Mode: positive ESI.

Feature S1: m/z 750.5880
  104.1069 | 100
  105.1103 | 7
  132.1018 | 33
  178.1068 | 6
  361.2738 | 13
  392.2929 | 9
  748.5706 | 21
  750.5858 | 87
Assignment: C44H80NO8+; most likely C44H79NO8 as [M+H]+. No structure assigned. Class: Glycerolipids. Estimated probability 0.85. RT 21.2 min.
Peak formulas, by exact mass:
  104.1069: C5H14NO+
  132.1018: C6H14NO2+
  178.1068: C7H16NO4+
  361.2738: C23H37O3+
  750.5858: precursor

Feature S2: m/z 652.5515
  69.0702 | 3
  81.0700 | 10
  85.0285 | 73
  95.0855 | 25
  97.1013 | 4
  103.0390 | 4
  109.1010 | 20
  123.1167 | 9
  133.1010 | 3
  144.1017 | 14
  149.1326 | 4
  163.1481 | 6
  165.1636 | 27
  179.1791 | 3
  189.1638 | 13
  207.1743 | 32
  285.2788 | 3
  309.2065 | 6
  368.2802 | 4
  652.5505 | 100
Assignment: C39H74NO6+; most likely C39H74NO6 as [M]+. No structure assigned. This scan alone may not settle the call. Estimated probability 0.75. RT 21.2 min.
Peak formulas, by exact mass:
  69.0702: C5H9+
  81.0700: C6H9+
  85.0285: C4H5O2+
  95.0855: C7H11+
  97.1013: C7H13+
  103.0390: C4H7O3+
  109.1010: C8H13+
  123.1167: C9H15+
  133.1010: C10H13+
  144.1017: C7H14NO2+
  149.1326: C11H17+
  163.1481: C12H19+
  165.1636: C12H21+
  179.1791: C13H23+
  189.1638: C14H21+
  207.1743: C14H23O+
  285.2788: C18H37O2+
  309.2065: C18H29O4+
  368.2802: C21H38NO4+
  652.5505: precursor

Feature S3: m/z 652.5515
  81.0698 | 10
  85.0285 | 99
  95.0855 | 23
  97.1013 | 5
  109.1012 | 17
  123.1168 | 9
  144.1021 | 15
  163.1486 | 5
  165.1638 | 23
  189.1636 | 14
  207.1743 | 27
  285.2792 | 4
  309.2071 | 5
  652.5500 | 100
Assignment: C39H74NO6+; most likely C39H74NO6 as [M]+. No structure assigned. This scan alone may not settle the call. Estimated probability 0.74. RT 21.2 min.
Peak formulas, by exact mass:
  81.0698: C6H9+
  85.0285: C4H5O2+
  95.0855: C7H11+
  97.1013: C7H13+
  109.1012: C8H13+
  123.1168: C9H15+
  144.1021: C7H14NO2+
  163.1486: C12H19+
  165.1638: C12H21+
  189.1636: C14H21+
  207.1743: C14H23O+
  285.2792: C18H37O2+
  309.2071: C18H29O4+
  652.5500: precursor

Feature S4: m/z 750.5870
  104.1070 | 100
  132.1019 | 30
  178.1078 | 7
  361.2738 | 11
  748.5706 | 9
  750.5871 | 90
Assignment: C44H80NO8+; most likely C44H79NO8 as [M+H]+. No structure assigned. Class: Glycerolipids. Estimated probability 0.85. RT 21.2 min.
Peak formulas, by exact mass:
  104.1070: C5H14NO+
  132.1019: C6H14NO2+
  178.1078: C7H16NO4+
  361.2738: C23H37O3+
  750.5871: precursor

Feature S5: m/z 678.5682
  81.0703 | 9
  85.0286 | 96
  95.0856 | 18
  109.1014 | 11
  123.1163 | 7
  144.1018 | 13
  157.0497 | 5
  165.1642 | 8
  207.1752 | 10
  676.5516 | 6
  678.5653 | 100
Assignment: C41H76NO6+; most likely C41H76NO6 as [M]+. No structure assigned. This scan alone may not settle the call. Estimated probability 0.74. RT 21.2 min.
Peak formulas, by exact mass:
  81.0703: C6H9+
  85.0286: C4H5O2+
  95.0856: C7H11+
  109.1014: C8H13+
  123.1163: C9H15+
  144.1018: C7H14NO2+
  157.0497: C7H9O4+
  165.1642: C12H21+
  207.1752: C14H23O+
  678.5653: precursor

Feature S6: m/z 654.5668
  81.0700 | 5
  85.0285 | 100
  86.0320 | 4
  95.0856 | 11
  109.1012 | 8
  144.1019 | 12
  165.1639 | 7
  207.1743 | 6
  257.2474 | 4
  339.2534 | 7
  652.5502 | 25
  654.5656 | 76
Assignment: Tentative formulas, best first: C39H76NO6+ (96% of fragment height). Assuming C39H76NO6+: peaks explained: 339.2534 C20H35O4+, 257.2474 C16H33O2+, 207.1743 C14H23O+, 165.1639 C12H21+, 109.1012 C8H13+, 95.0856 C7H11+, 85.0285 C4H5O2+, 81.0700 C6H9+. RT 21.3 min.

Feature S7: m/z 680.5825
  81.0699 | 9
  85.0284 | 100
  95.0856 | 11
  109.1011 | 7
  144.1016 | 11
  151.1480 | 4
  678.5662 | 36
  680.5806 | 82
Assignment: Tentative formulas, best first: C41H78NO6+ (100% of fragment height). Assuming C41H78NO6+: fragments: 151.1480 C11H19+, 109.1011 C8H13+, 95.0856 C7H11+, 85.0284 C4H5O2+, 81.0699 C6H9+. RT 21.3 min.

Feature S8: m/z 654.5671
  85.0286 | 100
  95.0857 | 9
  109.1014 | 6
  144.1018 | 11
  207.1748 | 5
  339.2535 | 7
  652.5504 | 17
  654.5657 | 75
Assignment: Tentative formulas, best first: C39H76NO6+ (96% of fragment height). Assuming C39H76NO6+: fragments: 339.2535 C20H35O4+, 207.1748 C14H23O+, 109.1014 C8H13+, 95.0857 C7H11+, 85.0286 C4H5O2+. RT 21.3 min.

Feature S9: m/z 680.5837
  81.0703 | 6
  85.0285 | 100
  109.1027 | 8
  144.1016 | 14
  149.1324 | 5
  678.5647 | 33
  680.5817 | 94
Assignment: Tentative formulas, best first: C41H78NO6+ (90% of fragment height). Assuming C41H78NO6+: fragments: 149.1324 C11H17+, 85.0285 C4H5O2+, 81.0703 C6H9+. RT 21.3 min.

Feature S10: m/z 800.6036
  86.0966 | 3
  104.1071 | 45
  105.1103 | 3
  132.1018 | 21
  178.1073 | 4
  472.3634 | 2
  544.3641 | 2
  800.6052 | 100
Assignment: Ion formula probably C48H82NO8+. RT 21.3 min.
Peak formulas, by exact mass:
  86.0966: C5H12N+
  104.1071: C5H14NO+
  132.1018: C6H14NO2+
  178.1073: C7H16NO4+
  472.3634: C26H50NO6+
  544.3641: C32H50NO6+
  800.6052: precursor

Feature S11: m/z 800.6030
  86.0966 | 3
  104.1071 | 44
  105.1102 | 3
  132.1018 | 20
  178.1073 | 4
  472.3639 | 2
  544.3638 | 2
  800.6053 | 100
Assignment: Ion formula probably C48H82NO8+. RT 21.4 min.
Peak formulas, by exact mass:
  86.0966: C5H12N+
  104.1071: C5H14NO+
  132.1018: C6H14NO2+
  178.1073: C7H16NO4+
  472.3639: C26H50NO6+
  544.3638: C32H50NO6+
  800.6053: precursor

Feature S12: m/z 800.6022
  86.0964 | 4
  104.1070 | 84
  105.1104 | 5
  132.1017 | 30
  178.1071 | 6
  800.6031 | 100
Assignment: Ion formula probably C48H82NO8+. RT 21.5 min.
Peak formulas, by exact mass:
  86.0964: C5H12N+
  104.1070: C5H14NO+
  132.1017: C6H14NO2+
  178.1071: C7H16NO4+
  800.6031: precursor

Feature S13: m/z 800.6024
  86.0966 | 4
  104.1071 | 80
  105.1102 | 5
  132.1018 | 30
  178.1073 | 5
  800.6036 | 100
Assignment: Ion formula probably C48H82NO8+. RT 21.6 min.
Peak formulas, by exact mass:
  86.0966: C5H12N+
  104.1071: C5H14NO+
  132.1018: C6H14NO2+
  178.1073: C7H16NO4+
  800.6036: precursor

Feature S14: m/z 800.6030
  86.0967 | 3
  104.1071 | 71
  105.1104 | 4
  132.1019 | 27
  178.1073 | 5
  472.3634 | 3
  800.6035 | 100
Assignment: Ion formula probably C48H82NO8+. RT 21.6 min.
Peak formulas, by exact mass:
  86.0967: C5H12N+
  104.1071: C5H14NO+
  132.1019: C6H14NO2+
  178.1073: C7H16NO4+
  472.3634: C26H50NO6+
  800.6035: precursor

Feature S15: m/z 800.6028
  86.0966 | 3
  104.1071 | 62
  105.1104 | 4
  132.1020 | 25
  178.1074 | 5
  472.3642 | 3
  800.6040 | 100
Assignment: Ion formula probably C48H82NO8+. RT 21.8 min.
Peak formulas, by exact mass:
  86.0966: C5H12N+
  104.1071: C5H14NO+
  132.1020: C6H14NO2+
  178.1074: C7H16NO4+
  472.3642: C26H50NO6+
  800.6040: precursor

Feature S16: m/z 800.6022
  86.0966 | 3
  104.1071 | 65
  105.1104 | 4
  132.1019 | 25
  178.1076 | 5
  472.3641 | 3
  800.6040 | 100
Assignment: Ion formula probably C48H82NO8+. RT 21.8 min.
Peak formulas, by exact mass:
  86.0966: C5H12N+
  104.1071: C5H14NO+
  132.1019: C6H14NO2+
  178.1076: C7H16NO4+
  472.3641: C26H50NO6+
  800.6040: precursor

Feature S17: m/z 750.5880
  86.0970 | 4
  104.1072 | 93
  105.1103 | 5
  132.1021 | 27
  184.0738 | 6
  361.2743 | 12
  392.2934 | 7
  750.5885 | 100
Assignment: C44H80NO8+; most likely C44H79NO8 as [M+H]+. No structure assigned. Class: Glycerolipids. Estimated probability 0.83. RT 21.9 min.
Peak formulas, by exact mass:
  86.0970: C5H12N+
  104.1072: C5H14NO+
  132.1021: C6H14NO2+
  361.2743: C23H37O3+
  392.2934: C27H38NO+
  750.5885: precursor

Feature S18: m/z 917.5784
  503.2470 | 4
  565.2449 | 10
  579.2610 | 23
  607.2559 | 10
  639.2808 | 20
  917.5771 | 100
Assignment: Tentatively C=Cc1c(C)c2cc3nc(c4c5nc(cc6[nH]c(cc1[nH]2)c(C)c6CC)C(C)=C5C(=O)OC4(OC)C(=O)OC)C(CCC(=O)OCC=C(C)CCCC(C)CCCC(C)CCCC(C)C)C3C or a related isomer (C56H76N4O7, [M+H]+). Class: Tetrapyrroles and derivatives. Estimated probability 0.51. RT 22.0 min.
Possible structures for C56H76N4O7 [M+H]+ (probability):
  C=Cc1c(C)c2cc3nc(c4c5nc(cc6[nH]c(cc1[nH]2)c(C)c6CC)C(C)=C5C(=O)OC4(OC)C(=O)OC)C(CCC(=O)OCC=C(C)CCCC(C)CCCC(C)CCCC(C)C)C3C, p=0.41
  C=Cc1c2[nH]c(c1C)C=C1N=C(C(=C(O)C(=O)OC)C3=NC(=CC4=NC(=C2)C(C)=C4CC)C(C)=C3C(=O)OC)C(CCC(=O)OCC=C(C)CCCC(C)CCCC(C)CCCC(C)C)C1C, p=0.27
  something else, p=0.32
Peak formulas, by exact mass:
  565.2449: C33H33N4O5+
  579.2610: C34H35N4O5+
  607.2559: C35H35N4O6+
  639.2808: C36H39N4O7+
  917.5771: precursor

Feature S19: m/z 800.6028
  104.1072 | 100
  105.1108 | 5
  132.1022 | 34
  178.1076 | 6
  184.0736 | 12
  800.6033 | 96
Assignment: Ion formula probably C48H82NO8+. RT 22.0 min.
Peak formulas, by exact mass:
  104.1072: C5H14NO+
  132.1022: C6H14NO2+
  178.1076: C7H16NO4+
  800.6033: precursor

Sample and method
Source: Orbicella faveolata
Acquired on: impact II
Preparation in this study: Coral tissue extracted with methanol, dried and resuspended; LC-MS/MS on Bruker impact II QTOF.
Time: Summer
Material: coral tissue extract
Setting: Sand
Health: healthy (SCTLD absent)
Study: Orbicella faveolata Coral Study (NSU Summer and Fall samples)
